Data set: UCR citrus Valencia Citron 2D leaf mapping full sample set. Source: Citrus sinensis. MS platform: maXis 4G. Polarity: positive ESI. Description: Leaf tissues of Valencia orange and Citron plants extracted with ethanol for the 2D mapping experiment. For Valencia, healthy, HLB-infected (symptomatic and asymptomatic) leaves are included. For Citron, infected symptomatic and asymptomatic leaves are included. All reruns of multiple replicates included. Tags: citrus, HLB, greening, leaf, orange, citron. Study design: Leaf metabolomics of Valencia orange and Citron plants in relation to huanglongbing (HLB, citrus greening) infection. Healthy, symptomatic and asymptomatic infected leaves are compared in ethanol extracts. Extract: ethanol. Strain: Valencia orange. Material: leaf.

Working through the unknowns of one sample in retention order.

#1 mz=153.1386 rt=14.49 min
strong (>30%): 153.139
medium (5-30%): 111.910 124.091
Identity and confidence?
Best ion formula, uncertain: C9H17N2+. This scan alone may not settle the call.

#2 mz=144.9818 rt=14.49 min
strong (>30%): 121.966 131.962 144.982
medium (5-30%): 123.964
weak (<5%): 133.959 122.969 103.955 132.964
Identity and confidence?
Reads as inorganic or metal-containing ion.

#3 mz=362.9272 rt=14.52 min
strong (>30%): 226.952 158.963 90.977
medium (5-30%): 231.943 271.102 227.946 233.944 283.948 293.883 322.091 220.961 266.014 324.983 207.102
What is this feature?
Reads as inorganic or metal-containing ion. This scan alone may not settle the call.

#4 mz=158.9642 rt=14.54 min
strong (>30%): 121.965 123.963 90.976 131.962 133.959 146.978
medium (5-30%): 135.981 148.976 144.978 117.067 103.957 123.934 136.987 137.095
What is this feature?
Reads as inorganic or metal-containing ion.

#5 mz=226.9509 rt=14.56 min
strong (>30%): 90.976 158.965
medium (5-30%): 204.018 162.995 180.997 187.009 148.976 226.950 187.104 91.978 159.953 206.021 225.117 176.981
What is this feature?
Reads as salt cluster ion (C3HO4F3Na3+). This scan alone may not settle the call.

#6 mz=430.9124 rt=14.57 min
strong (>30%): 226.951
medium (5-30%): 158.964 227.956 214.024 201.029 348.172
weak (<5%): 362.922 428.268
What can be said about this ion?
Reads as inorganic or metal-containing ion.

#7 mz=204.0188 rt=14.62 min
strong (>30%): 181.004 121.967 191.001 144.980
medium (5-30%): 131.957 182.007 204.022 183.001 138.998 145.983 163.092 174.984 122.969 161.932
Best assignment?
Reads as iron adduct ion (FeC5H12N2O3+).

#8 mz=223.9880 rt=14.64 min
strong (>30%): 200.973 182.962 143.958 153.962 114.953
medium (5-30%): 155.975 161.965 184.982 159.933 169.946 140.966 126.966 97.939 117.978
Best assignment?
Reads as inorganic or metal-containing ion. This scan alone may not settle the call.

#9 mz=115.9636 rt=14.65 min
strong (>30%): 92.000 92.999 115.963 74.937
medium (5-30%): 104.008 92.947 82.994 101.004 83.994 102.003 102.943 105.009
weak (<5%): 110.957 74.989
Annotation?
Reads as inorganic or metal-containing ion. This scan alone may not settle the call.

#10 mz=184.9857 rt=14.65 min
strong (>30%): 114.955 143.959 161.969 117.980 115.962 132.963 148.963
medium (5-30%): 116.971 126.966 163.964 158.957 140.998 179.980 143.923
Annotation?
Reads as inorganic or metal-containing ion.

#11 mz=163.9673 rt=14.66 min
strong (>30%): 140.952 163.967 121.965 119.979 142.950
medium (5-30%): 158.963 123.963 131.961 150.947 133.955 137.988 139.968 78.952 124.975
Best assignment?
Neutral losses: CH2O to 133.955. No confident formula. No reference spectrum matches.

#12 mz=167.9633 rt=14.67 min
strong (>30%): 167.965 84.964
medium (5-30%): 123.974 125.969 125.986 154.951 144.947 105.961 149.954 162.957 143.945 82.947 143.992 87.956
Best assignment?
Reads as inorganic or metal-containing ion. This scan alone may not settle the call.

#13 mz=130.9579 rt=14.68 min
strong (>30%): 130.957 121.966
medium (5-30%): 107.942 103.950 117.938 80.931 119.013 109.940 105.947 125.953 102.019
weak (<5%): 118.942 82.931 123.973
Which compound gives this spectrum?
Reads as inorganic or metal-containing ion.

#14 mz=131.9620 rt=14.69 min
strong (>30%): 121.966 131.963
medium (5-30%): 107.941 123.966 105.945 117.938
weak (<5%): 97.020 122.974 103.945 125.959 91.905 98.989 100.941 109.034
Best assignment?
Reads as inorganic or metal-containing ion. This scan alone may not settle the call.

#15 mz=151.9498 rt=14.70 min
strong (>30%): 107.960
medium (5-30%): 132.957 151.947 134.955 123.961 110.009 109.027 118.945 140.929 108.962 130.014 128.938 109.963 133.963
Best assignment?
Reads as inorganic or metal-containing ion.

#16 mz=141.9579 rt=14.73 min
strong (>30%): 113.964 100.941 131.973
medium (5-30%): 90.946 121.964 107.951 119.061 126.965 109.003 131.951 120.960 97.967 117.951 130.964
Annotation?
Reads as inorganic or metal-containing ion. This scan alone may not settle the call.

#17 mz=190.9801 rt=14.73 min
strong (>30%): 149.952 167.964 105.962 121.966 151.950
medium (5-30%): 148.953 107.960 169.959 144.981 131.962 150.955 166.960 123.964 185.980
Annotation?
Reads as inorganic or metal-containing ion.

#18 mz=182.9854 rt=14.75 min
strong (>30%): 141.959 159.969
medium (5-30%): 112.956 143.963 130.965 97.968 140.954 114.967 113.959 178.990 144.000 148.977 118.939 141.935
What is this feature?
Reads as inorganic or metal-containing ion.

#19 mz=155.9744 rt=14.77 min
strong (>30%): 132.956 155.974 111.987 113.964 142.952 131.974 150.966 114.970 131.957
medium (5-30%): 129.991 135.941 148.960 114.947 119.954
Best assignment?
Reads as inorganic or metal-containing ion. This scan alone may not settle the call.

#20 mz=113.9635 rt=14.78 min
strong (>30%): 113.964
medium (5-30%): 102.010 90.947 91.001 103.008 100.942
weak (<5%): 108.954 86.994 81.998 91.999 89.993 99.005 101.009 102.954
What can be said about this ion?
Reads as iron adduct ion (FeC2H4NO+). This scan alone may not settle the call.

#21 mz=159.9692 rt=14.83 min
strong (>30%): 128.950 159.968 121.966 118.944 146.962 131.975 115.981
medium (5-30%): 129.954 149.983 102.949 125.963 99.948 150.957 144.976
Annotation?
Reads as inorganic or metal-containing ion. This scan alone may not settle the call.

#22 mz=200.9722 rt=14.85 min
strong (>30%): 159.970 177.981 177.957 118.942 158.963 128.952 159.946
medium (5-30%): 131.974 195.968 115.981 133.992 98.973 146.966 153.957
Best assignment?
Reads as inorganic or metal-containing ion.

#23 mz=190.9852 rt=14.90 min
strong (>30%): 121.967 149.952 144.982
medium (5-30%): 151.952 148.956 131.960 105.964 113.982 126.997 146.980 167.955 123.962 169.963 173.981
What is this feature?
Reads as inorganic or metal-containing ion. This scan alone may not settle the call.

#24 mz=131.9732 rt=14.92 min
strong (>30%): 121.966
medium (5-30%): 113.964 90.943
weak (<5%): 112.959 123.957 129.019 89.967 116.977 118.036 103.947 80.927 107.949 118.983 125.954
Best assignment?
Reads as iron adduct ion (FeC2H6NO2+).

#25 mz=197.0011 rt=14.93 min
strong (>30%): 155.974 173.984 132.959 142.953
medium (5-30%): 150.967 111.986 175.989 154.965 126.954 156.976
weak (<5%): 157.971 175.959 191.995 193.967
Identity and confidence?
Reads as inorganic or metal-containing ion.

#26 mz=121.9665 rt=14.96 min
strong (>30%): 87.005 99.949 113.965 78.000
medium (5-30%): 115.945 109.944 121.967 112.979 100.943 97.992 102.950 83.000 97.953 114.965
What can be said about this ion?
Reads as metal adduct ion.

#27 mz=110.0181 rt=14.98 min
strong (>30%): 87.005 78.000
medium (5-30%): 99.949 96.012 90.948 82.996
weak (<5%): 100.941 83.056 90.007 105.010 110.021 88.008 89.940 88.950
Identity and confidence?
Reads as magnesium adduct ion (MgC2H7O2Na+). This scan alone may not settle the call.
